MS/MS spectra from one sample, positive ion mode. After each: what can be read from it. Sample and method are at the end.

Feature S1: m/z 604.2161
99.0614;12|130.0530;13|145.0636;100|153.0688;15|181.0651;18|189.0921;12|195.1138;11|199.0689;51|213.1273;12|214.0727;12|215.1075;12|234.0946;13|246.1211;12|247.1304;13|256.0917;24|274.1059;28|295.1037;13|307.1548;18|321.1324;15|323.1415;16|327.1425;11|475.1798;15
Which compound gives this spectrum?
Neutral losses: C5H7NO3 to 475.1798. Retention 2.5 min.

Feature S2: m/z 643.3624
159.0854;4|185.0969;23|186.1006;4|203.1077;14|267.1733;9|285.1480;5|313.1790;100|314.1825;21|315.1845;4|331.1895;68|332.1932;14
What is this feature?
Ion formula C40H51O7+; adduct and structure open. Another ion of the same compound would help confirm this. Retention 4.6 min.

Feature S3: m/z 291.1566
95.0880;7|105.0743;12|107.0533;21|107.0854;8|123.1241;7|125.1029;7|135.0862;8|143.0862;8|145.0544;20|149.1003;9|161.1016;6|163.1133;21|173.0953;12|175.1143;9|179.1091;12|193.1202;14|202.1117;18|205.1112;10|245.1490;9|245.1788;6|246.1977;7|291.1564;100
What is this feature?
Small ions: 163.1133 C11H15O+, 107.0854 C8H11+. Retention 5.5 min.

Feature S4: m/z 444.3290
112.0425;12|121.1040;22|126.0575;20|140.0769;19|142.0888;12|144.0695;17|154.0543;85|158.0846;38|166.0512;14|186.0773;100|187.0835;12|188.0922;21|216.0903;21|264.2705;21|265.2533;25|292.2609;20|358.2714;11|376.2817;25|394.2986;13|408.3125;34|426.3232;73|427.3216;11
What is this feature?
Neutral losses: H2O to 426.3232, 2 H2O to 408.3125. Retention 6.4 min.

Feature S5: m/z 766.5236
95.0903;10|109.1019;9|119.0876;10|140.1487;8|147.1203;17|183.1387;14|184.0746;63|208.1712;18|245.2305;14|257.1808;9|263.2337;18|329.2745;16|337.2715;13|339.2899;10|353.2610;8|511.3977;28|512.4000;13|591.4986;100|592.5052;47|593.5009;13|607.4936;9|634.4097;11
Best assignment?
Small ions: 109.1019 C8H13+. Retention 7.9 min.

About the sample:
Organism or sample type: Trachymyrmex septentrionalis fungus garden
Acquired on: maXis
Sample: treatment: Trichoderma sp. JKS1884; extract: dichloromethane:methanol 2:1; time: day 2; material: fungus garden
Project: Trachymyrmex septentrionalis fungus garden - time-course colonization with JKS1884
